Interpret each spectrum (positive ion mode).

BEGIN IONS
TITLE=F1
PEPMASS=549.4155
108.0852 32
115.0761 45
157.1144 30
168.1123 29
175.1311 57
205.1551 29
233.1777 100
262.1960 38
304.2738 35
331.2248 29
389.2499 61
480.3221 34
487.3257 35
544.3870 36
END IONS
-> By mass alone: 115.0761 C6H11O2+. No formula scored well. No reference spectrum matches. It comes off at 444 s.

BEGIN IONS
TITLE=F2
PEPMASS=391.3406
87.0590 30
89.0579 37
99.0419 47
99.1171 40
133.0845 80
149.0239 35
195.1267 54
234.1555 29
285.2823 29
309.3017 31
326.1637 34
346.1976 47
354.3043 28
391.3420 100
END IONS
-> Tentative composition C22H47O5+. This scan alone may not settle the call. Some main peaks are unassigned, so the spectrum may be mixed. It comes off at 460 s.

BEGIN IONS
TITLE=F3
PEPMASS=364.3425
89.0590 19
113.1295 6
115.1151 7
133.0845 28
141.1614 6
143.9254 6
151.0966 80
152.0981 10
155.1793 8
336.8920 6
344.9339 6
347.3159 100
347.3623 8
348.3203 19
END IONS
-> Ion C20H46NO4+, likely [M+NH4]+ of C20H42O4; structure open. This scan alone may not settle the call. It comes off at 458 s.
Peaks: m/z 151.0966 C6H15O4+ | m/z 155.1793 C11H23+ | m/z 347.3159 C20H43O4+ (NH3 lost)
Ranked candidates for C20H42O4 [M+NH4]+: 2-[2-(2-tetradecoxyethoxy)ethoxy]ethanol, CCCCCCCCCCCCCCOCCOCCOCCO, p=0.24 | 2-[2-(2-tetradecan-2-yloxyethoxy)ethoxy]ethanol, CCCCCCCCCCCCC(C)OCCOCCOCCO, p=0.07 | something else, p=0.69

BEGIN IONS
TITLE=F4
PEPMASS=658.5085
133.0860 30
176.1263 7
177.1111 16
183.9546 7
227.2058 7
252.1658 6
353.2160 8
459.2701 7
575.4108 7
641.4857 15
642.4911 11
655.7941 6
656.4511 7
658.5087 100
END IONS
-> Tentative composition C33H72NO11+. It comes off at 416 s.

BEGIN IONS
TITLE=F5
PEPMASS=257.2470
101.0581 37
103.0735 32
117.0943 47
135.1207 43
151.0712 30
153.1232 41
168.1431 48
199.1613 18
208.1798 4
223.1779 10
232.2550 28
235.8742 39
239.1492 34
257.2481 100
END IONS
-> The ion is C16H33O2+. This scan alone may not settle the call. Some main peaks are unassigned, so the spectrum may be mixed. It comes off at 475 s.

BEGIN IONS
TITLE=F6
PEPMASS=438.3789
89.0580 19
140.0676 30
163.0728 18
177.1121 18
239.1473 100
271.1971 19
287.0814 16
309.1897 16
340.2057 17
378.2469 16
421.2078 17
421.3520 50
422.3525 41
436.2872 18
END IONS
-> The ion is C23H52NO6+. This scan alone may not settle the call. Some main peaks are unassigned, so the spectrum may be mixed. It comes off at 418 s.

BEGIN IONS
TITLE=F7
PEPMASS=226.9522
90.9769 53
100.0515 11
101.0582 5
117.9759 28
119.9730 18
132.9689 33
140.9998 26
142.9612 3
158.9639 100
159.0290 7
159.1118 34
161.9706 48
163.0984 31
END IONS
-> Likely inorganic or metal-containing ion. This scan alone may not settle the call. It comes off at 559 s.

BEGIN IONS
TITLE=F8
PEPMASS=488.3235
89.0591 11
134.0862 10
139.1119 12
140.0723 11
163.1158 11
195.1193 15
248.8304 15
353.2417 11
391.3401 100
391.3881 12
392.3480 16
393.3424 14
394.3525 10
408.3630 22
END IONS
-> Tentatively CCCCCCCCCCCCCCOCCOCCOCCOCCOS(=O)(=O)O or a related isomer (C22H46O8S, [M+NH4]+). Likely class: Organic sulfuric acids and derivatives. This scan alone may not settle the call. It comes off at 430 s.
Peaks: m/z 89.0591 C4H9O2+ | m/z 139.1119 C9H15O+ | m/z 163.1158 C8H19OS+ | m/z 195.1193 C12H19S+ | m/z 391.3401 C22H47O5+ (H3NO3S lost)
Ranked candidates for C22H46O8S [M+NH4]+: CCCCCCCCCCCCCCOCCOCCOCCOCCOS(=O)(=O)O, p=0.56 | something else, p=0.44

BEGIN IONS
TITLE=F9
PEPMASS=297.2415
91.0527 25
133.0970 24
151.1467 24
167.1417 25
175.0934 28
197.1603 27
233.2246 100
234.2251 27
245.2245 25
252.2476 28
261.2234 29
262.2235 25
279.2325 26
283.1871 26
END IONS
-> Tentative composition C18H33O3+. Some main peaks are unassigned, so the spectrum may be mixed. It comes off at 407 s.

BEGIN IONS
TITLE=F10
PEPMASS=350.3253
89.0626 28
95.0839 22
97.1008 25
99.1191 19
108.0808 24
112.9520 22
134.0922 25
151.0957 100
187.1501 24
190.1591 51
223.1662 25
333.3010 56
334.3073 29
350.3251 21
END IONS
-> Tentative composition C19H44NO4+. It comes off at 422 s.

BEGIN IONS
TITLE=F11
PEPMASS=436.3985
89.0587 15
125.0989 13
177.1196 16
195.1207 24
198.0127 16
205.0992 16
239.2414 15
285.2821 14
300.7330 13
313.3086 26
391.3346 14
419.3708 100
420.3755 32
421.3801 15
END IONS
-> Tentative composition C24H54NO5+. This scan alone may not settle the call. Some main peaks are unassigned, so the spectrum may be mixed. It comes off at 499 s.

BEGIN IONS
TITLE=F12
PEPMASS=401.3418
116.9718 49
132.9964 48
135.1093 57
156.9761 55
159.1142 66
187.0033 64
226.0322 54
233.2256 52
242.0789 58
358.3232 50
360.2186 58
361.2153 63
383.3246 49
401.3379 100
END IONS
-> Tentative composition C27H45O2+. This scan alone may not settle the call. Some main peaks are unassigned, so the spectrum may be mixed. It comes off at 507 s.

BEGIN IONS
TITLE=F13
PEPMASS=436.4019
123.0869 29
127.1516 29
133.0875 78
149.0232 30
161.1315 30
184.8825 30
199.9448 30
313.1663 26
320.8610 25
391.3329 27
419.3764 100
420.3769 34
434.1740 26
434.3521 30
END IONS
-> Tentative composition C24H54NO5+. This scan alone may not settle the call. Some main peaks are unassigned, so the spectrum may be mixed. It comes off at 501 s.

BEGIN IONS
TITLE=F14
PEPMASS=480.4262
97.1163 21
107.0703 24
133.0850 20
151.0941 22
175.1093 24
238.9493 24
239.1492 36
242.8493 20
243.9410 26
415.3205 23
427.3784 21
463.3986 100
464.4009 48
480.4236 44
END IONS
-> The ion is C26H58NO6+. This scan alone may not settle the call. Some main peaks are unassigned, so the spectrum may be mixed. It comes off at 495 s.

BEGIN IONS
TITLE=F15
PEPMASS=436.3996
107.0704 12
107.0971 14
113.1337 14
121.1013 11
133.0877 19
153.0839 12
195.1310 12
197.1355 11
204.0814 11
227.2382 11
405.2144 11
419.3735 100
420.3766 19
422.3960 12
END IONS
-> Tentative composition C24H54NO5+. It comes off at 496 s.

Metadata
Source: Homo sapiens
MS platform: maXis
Time: week 9
Clinical group: healthy
Treatment: personal products resumed
Method: C18 positive ESI, maXis Q-TOF
Material: skin swab, Arm
Project: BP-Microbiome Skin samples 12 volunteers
